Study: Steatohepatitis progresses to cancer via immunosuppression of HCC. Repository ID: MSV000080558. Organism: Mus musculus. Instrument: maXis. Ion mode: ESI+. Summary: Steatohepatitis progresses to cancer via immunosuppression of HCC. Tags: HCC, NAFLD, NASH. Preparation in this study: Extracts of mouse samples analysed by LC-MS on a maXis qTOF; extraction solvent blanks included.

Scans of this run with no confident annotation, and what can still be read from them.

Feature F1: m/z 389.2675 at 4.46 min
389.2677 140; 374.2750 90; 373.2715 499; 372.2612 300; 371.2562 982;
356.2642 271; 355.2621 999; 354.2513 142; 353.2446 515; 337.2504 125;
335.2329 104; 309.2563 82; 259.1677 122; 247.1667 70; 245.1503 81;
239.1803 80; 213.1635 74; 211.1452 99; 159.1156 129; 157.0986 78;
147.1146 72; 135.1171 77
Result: Mass differences fit H2O to 371.2562, 2 H2O to 353.2446. The ion is C24H37O4+.

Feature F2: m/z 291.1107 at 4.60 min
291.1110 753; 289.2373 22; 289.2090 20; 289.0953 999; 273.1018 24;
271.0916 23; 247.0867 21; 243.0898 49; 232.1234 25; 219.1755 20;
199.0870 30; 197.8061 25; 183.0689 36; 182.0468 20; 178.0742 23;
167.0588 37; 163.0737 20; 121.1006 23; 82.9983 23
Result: Best ion formula, uncertain: C18H15N2O2+.

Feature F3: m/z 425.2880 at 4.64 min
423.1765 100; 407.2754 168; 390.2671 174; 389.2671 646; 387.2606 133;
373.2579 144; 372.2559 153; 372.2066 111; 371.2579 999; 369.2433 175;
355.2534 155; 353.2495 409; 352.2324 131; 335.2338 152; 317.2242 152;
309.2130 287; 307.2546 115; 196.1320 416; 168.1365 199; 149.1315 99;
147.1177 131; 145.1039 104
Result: Mass differences fit H2O to 407.2754, 2 H2O to 389.2671, 3 H2O to 371.2579. Ion C24H41O6+, likely [M+H]+ of C24H40O6; structure open.

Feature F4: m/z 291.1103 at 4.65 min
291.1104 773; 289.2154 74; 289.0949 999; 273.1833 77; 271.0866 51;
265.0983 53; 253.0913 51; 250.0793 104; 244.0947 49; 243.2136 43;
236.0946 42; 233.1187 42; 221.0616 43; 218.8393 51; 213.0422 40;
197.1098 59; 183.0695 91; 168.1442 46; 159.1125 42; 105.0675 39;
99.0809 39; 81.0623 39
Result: Best ion formula, uncertain: C18H15N2O2+. This scan alone may not settle the call.

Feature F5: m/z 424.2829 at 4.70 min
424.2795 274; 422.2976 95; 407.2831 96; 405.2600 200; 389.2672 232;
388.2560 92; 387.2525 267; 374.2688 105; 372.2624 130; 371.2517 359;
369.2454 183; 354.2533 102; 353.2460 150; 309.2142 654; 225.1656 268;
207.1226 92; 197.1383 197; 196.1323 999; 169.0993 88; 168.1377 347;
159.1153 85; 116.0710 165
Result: Fragments with one fitting formula: 116.0710 C5H10NO2+.

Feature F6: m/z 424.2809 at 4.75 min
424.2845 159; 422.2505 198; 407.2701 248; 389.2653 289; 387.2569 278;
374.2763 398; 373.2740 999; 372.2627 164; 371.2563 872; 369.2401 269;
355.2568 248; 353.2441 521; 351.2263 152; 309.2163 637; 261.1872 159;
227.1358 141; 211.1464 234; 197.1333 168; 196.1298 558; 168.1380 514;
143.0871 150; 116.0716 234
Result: Ion C22H38N3O5+, likely [M+H]+ of C22H37N3O5; structure open. This scan alone may not settle the call.

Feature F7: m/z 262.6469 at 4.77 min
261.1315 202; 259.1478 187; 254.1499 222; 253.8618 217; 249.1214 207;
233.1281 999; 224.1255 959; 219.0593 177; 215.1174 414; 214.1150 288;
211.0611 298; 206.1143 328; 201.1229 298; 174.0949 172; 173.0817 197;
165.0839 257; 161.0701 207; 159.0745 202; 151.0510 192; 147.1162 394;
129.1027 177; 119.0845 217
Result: Unassigned.

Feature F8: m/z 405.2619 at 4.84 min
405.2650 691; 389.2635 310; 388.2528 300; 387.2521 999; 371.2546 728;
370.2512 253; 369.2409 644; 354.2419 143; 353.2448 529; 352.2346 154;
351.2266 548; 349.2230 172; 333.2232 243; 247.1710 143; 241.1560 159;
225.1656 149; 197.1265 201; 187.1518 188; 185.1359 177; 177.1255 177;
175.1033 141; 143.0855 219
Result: Mass differences fit H2O to 387.2521, 2 H2O to 369.2409. Ion C24H37O5+, likely [M+H]+ of C24H36O5; structure open.
